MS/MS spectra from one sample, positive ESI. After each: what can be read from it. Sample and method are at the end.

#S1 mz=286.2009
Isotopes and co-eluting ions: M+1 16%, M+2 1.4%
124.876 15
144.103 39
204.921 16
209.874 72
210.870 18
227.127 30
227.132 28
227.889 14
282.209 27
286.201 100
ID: Composition C15H28NO4+; not identified further. This scan alone may not settle the call. Much of the strong signal is not assigned to this ion. Eluted at 5.0 min. Energy setting: 15.

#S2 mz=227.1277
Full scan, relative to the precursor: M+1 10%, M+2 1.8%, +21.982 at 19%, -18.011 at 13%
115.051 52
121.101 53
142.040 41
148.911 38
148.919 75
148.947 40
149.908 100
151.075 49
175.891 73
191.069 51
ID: Tentative composition C12H19O4+. This scan alone may not settle the call. Much of the strong signal is not assigned to this ion. Eluted at 5.0 min. Energy setting: 15.

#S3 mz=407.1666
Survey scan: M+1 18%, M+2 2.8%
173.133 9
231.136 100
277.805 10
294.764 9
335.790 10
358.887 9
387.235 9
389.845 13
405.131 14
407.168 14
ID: Mass differences fit C6H8O6 to 231.136. Low-mass fragments fit 173.133 C13H17+. Eluted at 5.2 min. Energy setting: 15.

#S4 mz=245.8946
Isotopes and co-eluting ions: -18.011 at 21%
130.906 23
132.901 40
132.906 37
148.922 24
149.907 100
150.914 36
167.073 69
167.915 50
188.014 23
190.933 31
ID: Reads as inorganic or metal-containing ion. This scan alone may not settle the call. Estimated probability 0.78. Eluted at 5.2 min. Energy setting: 15.

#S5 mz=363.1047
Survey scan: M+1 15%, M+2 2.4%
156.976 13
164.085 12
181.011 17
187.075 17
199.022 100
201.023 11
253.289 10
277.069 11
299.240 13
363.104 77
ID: Tentative composition C16H20NaO8+. Estimated probability 0.63. Eluted at 5.2 min. Energy setting: 15.
Annotated peaks: 181.011: C6H6NaO5+ (loss of C10H14O3); 187.075: C12H11O2+ (loss of C4H9NaO6); 199.022: C6H8NaO6+ (loss of C10H12O2); 363.104: precursor

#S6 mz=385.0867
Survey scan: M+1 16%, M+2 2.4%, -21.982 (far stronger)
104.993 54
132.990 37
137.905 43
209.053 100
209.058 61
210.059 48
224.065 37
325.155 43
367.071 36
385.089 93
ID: Mass differences fit C6H8O6 to 209.053. Eluted at 5.3 min. Energy setting: 15.

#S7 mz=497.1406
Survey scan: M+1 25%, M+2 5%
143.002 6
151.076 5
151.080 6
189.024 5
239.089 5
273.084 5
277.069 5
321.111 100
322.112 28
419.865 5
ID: Tentative composition C24H26NaO10+. This scan alone may not settle the call. Estimated probability 0.77. Eluted at 5.3 min. Energy setting: 15.
Annotated peaks: 151.076: C9H11O2+; 189.024: C3H9O9+; 239.089: C10H16NaO5+; 273.084: C8H17O10+; 321.111: C18H18NaO4+ (loss of C6H8O6)

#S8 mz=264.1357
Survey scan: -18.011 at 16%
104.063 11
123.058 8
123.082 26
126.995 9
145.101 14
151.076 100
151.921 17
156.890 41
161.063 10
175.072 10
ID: Low-mass fragments fit 145.101 C11H13+, 123.082 C8H11O+. Eluted at 5.4 min. Energy setting: 15.

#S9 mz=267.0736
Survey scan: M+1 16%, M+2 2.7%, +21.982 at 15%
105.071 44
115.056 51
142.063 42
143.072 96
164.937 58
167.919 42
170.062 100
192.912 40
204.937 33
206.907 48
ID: Tentative composition C13H12N2NaO3+. This scan alone may not settle the call. Much of the strong signal is not assigned to this ion. Eluted at 5.5 min. Energy setting: 15.

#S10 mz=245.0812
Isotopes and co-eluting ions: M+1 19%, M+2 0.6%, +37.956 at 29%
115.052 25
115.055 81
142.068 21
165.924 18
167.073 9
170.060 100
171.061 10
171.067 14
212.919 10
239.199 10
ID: Tentative composition C14H13O4+. This scan alone may not settle the call. Much of the strong signal is not assigned to this ion. Eluted at 5.5 min. Energy setting: 15.

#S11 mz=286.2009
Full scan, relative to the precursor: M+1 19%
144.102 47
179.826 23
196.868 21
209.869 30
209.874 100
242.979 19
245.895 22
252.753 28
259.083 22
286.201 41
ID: Composition C15H28NO4+; not identified further. This scan alone may not settle the call. Much of the strong signal is not assigned to this ion. Eluted at 5.6 min. Energy setting: 15.

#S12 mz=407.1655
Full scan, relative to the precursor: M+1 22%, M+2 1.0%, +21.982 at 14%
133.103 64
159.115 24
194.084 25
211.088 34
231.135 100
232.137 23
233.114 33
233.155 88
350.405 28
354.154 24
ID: Mass differences fit C6H8O6 to 231.135. Eluted at 5.6 min. Energy setting: 15.

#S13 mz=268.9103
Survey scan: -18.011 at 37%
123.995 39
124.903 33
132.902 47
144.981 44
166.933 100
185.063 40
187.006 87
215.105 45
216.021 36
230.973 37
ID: No annotation. Eluted at 5.6 min. Energy setting: 15.

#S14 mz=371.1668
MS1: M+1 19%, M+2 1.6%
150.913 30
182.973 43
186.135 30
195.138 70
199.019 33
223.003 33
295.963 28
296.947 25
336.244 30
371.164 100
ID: Composition C16H28NaO8+; not identified further. This scan alone may not settle the call. Much of the strong signal is not assigned to this ion. Eluted at 5.6 min. Energy setting: 15.

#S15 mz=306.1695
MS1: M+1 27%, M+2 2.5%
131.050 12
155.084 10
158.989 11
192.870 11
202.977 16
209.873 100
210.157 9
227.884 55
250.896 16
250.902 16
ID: Tentative composition C17H24NO4+. This scan alone may not settle the call. Much of the strong signal is not assigned to this ion. Eluted at 5.7 min. Energy setting: 15.

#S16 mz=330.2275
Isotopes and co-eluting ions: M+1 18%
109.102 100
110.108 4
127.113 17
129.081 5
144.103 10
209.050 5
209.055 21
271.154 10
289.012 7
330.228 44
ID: Tentative composition C17H32NO5+. Estimated probability 0.53. Eluted at 5.7 min. Energy setting: 15.
Annotated peaks: 109.102: C8H13+; 144.103: C7H14NO2+ (loss of C10H18O3); 271.154: C14H23O5+ (loss of C3H9N); 330.228: precursor

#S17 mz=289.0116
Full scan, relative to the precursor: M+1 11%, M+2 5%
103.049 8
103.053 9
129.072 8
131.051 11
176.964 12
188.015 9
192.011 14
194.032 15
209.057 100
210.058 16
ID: Mass differences fit SO3 to 209.057. Low-mass fragments fit 103.049 C3H7N2O2+. Eluted at 5.7 min. Energy setting: 15.

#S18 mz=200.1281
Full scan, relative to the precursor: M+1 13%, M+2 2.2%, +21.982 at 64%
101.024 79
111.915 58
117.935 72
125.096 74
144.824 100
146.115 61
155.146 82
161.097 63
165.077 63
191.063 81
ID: Tentative composition C10H18NO3+. Much of the strong signal is not assigned to this ion. Eluted at 5.8 min. Energy setting: 15.

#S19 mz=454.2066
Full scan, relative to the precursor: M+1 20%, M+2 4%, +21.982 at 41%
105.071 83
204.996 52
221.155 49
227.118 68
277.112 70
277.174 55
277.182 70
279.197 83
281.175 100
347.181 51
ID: Composition C22H32NO9+; not identified further. This scan alone may not settle the call. Eluted at 5.9 min. Energy setting: 15.

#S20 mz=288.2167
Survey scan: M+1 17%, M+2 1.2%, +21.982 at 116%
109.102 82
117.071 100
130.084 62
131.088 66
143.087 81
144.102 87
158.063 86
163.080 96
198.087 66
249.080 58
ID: Tentative composition C15H30NO4+. This scan alone may not settle the call. Much of the strong signal is not assigned to this ion. Eluted at 5.9 min. Energy setting: 15.

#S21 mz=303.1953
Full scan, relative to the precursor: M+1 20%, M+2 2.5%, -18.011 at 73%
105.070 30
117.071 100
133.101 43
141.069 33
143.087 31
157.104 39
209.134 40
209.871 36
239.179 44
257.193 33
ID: Composition C19H27O3+; not identified further. Much of the strong signal is not assigned to this ion. Eluted at 5.9 min. Energy setting: 15.

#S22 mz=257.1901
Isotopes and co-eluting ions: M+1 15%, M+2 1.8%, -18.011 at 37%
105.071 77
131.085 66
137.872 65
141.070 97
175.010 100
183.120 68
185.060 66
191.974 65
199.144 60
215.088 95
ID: Tentative composition C18H25O+. Much of the strong signal is not assigned to this ion. Eluted at 5.9 min. Energy setting: 15.

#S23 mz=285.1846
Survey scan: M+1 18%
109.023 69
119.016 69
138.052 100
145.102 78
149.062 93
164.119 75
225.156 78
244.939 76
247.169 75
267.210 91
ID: Tentative composition C19H25O2+. This scan alone may not settle the call. Much of the strong signal is not assigned to this ion. Eluted at 5.9 min. Energy setting: 15.

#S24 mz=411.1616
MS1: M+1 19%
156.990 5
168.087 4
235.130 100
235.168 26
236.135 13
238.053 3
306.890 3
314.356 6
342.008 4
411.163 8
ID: Mass differences fit C6H8O6 to 235.130. Eluted at 6.0 min. Energy setting: 15.

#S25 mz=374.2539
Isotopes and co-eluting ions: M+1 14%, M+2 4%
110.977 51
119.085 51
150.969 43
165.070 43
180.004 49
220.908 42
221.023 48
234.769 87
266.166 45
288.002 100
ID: Tentative composition C19H36NO6+. Another ion of the same compound would help confirm this. Much of the strong signal is not assigned to this ion. Eluted at 6.0 min. Energy setting: 15.

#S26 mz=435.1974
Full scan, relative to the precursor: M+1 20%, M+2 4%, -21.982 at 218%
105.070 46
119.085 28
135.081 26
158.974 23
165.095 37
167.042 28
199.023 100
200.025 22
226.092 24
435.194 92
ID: No annotation. Eluted at 6.1 min. Energy setting: 15.

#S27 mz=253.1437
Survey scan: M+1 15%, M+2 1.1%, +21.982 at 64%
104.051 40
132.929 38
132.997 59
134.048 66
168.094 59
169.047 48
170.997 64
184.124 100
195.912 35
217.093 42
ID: Tentative composition C14H21O4+. This scan alone may not settle the call. Much of the strong signal is not assigned to this ion. Eluted at 6.1 min. Energy setting: 15.

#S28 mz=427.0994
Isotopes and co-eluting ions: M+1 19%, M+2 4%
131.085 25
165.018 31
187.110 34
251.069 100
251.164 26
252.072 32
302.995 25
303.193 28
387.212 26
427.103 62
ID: Mass differences fit C6H8O6 to 251.069. Eluted at 6.1 min. Energy setting: 15.

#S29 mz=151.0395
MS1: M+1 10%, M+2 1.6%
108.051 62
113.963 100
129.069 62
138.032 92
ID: Composition C8H7O3+; not identified further. Possibly formed in the source. Much of the strong signal is not assigned to this ion. Eluted at 6.1 min. Energy setting: 15.

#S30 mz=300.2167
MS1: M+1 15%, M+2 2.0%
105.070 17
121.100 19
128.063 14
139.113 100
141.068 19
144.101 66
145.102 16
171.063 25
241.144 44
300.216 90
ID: Tentative composition C16H30NO4+. Estimated probability 0.60. Eluted at 6.2 min. Energy setting: 15.
Annotated peaks: 105.070: C8H9+ (loss of C8H21NO4); 121.100: C9H13+ (loss of C7H17NO4); 139.113: C9H15O+ (loss of C7H15NO3); 144.101: C7H14NO2+ (loss of C9H16O2); 241.144: C13H21O4+ (loss of C3H9N); 300.216: precursor

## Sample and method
Mass spectrometer: Waters SYNAPT G2-S
